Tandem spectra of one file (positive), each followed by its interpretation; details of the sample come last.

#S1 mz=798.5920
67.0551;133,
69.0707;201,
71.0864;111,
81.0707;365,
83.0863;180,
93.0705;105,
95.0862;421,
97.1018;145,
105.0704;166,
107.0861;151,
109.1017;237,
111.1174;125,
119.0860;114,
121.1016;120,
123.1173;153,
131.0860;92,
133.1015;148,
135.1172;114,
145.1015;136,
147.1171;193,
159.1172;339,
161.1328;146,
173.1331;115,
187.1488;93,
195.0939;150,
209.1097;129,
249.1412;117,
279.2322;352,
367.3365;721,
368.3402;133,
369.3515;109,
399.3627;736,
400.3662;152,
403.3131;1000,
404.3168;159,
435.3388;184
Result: Fragments with one fitting formula: 135.1172 C10H15+, 133.1015 C10H13+, 131.0860 C10H11+, 123.1173 C9H15+, 121.1016 C9H13+, 119.0860 C9H11+, 111.1174 C8H15+, 109.1017 C8H13+, 107.0861 C8H11+, 105.0704 C8H9+, 97.1018 C7H13+, 95.0862 C7H11+, 93.0705 C7H9+, 83.0863 C6H11+, 81.0707 C6H9+, 71.0864 C5H11+, 69.0707 C5H9+, 67.0551 C5H7+. Observed at 938 s.

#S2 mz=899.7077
67.0551;153 (C5H7+),
69.0707;67 (C5H9+),
74.0972;115,
79.0551;88 (C6H7+),
81.0707;220 (C6H9+),
83.0862;38 (C6H11+),
88.1128;31,
91.0550;37 (C7H7+),
91.9285;34,
93.0705;118 (C7H9+),
95.0861;179 (C7H11+),
99.9700;42,
100.0810;19,
102.1284;171,
105.0704;47 (C8H9+),
107.0860;62 (C8H11+),
109.1016;76 (C8H13+),
119.0860;26 (C9H11+),
121.1015;62 (C9H13+),
123.1174;43 (C9H15+),
131.0862;21 (C10H11+),
133.1012;33 (C10H13+),
135.1170;36 (C10H15+),
147.1174;29 (C11H15+),
159.1172;40 (C12H15+),
161.1336;28 (C12H17+),
184.0738;45 (C9H12O4+•),
263.2375;21,
367.3355;41,
399.3624;36,
597.4884;57,
599.5035;47,
600.5052;20,
619.4706;86,
621.4869;45,
899.7101;1000 (C57H96NaO6+ precursor)
Result: Best ion formula, uncertain: C57H96NaO6+. Observed at 937 s.

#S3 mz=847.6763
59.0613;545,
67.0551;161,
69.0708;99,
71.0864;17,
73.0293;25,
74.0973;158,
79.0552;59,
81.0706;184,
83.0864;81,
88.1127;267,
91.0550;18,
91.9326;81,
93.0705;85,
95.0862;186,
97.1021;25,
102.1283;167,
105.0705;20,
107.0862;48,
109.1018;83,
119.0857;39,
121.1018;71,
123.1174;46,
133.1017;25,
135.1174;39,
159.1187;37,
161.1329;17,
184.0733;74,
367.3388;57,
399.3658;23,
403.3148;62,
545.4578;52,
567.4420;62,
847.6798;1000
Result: Best ion formula, uncertain: C53H92NaO6+. Observed at 933 s.

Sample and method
Species: Homo sapiens
Instrument: Q-Exactive
Preparation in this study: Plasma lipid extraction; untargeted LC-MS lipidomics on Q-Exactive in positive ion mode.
Method: positive mode LC-MS, Q-Exactive
Material: plasma
Clinical group: normal control
Data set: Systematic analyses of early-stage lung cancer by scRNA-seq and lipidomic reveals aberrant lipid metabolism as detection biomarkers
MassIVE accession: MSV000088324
